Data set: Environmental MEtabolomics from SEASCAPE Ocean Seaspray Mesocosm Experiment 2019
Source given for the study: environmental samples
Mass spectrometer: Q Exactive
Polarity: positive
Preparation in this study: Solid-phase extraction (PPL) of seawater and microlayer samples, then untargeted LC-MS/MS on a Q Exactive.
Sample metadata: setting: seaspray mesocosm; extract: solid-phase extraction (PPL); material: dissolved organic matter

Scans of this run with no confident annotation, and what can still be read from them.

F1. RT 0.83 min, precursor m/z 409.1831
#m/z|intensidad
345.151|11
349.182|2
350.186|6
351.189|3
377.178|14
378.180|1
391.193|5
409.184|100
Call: Ion formula probably C16H34KO9+. This ion alone may not settle the call.

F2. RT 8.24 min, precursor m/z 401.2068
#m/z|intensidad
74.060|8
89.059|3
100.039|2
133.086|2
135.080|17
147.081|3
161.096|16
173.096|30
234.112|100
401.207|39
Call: Ion C22H29N2O5+, likely [M+H]+ of C22H28N2O5; structure open.
Possible structures for C22H28N2O5 [M+H]+ (probability): 20% CC(Cc1ccc(OCC2CNC(=O)O2)cc1)NCC(O)COc1ccccc1 (in silico) | 80% none of these
Peak formulas, by exact mass: m/z 74.060 C3H8NO+ | m/z 135.080 C9H11O+ | m/z 161.096 C11H13O+ | m/z 173.096 C12H13O+ | m/z 234.112 C13H16NO3+ (C9H13NO2 lost) | m/z 401.207 precursor

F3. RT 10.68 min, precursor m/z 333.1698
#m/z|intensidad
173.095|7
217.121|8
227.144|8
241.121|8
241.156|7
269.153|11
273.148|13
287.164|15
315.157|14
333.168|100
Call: The ion is C19H25O5+. A better scan would help confirm this.

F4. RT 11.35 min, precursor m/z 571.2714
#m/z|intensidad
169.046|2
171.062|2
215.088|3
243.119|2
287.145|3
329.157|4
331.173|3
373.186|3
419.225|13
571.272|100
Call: Ion C26H44NaO12+, likely [M+Na]+ of C26H44O12; structure open.
Peak formulas, by exact mass: m/z 169.046 C6H10NaO4+ | m/z 171.062 C6H12NaO4+ | m/z 215.088 C8H16NaO5+ | m/z 243.119 C10H20NaO5+ | m/z 287.145 C12H24NaO6+ | m/z 329.157 C14H26NaO7+ | m/z 331.173 C14H28NaO7+ | m/z 373.186 C18H29O8+ (C8H15NaO4 lost) | m/z 419.225 C18H36NaO9+ (C8H8O3 lost) | m/z 571.272 precursor

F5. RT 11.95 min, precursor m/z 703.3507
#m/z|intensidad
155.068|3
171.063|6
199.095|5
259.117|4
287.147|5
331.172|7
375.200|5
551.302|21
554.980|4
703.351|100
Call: Ion C32H56NaO15+, likely [M+Na]+ of C32H56O15; structure open. This ion alone may not settle the call.
Peak formulas, by exact mass: m/z 155.068 C6H12NaO3+ | m/z 171.063 C6H12NaO4+ | m/z 199.095 C8H16NaO4+ | m/z 259.117 C12H19O6+ | m/z 331.172 C14H28NaO7+ | m/z 375.200 C18H31O8+ | m/z 551.302 C24H48NaO12+ (C8H8O3 lost) | m/z 703.351 precursor

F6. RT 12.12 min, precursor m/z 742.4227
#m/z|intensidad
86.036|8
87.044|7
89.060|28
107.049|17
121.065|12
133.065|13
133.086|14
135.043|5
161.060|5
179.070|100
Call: Low-mass fragments fit 133.086 C6H13O3+, 121.065 C8H9O+, 107.049 C7H7O+, 89.060 C4H9O2+, 87.044 C4H7O2+.

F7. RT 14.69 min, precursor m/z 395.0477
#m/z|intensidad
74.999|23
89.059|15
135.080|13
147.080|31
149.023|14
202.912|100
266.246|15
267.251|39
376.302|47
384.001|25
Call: Low-mass fragments fit 89.059 C4H9O2+.

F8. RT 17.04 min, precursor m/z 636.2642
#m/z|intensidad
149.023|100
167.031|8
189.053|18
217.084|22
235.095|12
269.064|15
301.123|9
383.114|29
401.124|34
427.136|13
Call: Ion formula probably C31H42NO13+.
Peak formulas, by exact mass: m/z 149.023 C8H5O3+ | m/z 235.095 C13H15O4+ | m/z 301.123 C21H17O2+ | m/z 401.124 C21H21O8+

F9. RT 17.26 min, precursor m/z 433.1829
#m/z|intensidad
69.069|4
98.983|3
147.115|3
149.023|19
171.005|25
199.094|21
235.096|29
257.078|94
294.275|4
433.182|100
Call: Ion C21H30NaO8+, likely [M+Na]+ of C21H30O8; structure open.
Peak formulas, by exact mass: m/z 69.069 C5H9+ | m/z 149.023 C8H5O3+ | m/z 199.094 C8H16NaO4+ | m/z 235.096 C13H15O4+ (C8H15NaO4 lost) | m/z 257.078 C13H14NaO4+ (C8H16O4 lost) | m/z 433.182 precursor

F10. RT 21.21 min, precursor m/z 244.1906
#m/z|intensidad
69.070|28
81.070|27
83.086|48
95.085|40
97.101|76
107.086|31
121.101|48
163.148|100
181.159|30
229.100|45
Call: The ion is C13H26NO3+. A better scan would help confirm this.
Peak formulas, by exact mass: m/z 69.070 C5H9+ (C8H17NO3 lost) | m/z 81.070 C6H9+ (C7H17NO3 lost) | m/z 83.086 C6H11+ (C7H15NO3 lost) | m/z 95.085 C7H11+ (C6H15NO3 lost) | m/z 97.101 C7H13+ (C6H13NO3 lost) | m/z 107.086 C8H11+ (C5H15NO3 lost) | m/z 121.101 C9H13+ (C4H13NO3 lost) | m/z 163.148 C12H19+ (CH7NO3 lost) | m/z 181.159 C12H21O+ (CH5NO2 lost)

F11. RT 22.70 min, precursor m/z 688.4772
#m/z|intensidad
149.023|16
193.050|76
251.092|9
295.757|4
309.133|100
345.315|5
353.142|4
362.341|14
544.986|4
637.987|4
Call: Tentative formulas, best first: C40H66NO8+ (score 0.83, explains 70%). The first would be C40H65NO8 as [M+H]+. Assuming C40H66NO8+: assigned ions: 362.341 C24H44NO+, 345.315 C24H41O+, 309.133 C16H21O6+, 251.092 C13H15O5+, 193.050 C10H9O4+, 149.023 C8H5O3+.
